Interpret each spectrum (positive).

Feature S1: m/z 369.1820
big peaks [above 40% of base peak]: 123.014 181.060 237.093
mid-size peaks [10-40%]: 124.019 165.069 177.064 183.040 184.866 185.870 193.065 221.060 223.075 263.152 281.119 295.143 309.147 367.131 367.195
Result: Best ion formula, uncertain: C21H25N2O4+. RT = 10.3 min

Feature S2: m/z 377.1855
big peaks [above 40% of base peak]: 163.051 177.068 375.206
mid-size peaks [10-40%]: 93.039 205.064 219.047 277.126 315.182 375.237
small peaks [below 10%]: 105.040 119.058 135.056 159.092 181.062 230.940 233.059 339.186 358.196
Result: Low-mass fragments fit 159.092 C10H11N2+. No formula scored well. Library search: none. RT = 4.2 min

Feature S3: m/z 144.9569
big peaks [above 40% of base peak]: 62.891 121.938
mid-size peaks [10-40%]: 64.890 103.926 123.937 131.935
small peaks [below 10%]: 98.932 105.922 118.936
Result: Reads as inorganic or metal-containing ion. Confidence 0.80. RT = 11.2 min

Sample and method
MS platform: maXis
Preparation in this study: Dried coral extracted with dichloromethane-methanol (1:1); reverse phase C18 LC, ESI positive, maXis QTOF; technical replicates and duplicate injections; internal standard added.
Run type: standard
Material: cembrane diterpene reference compounds
Method: C18 reverse phase, ESI positive, maXis
Extract: dichloromethane-methanol (1:1)
Data set: Sarcophyton coral samples from Palau
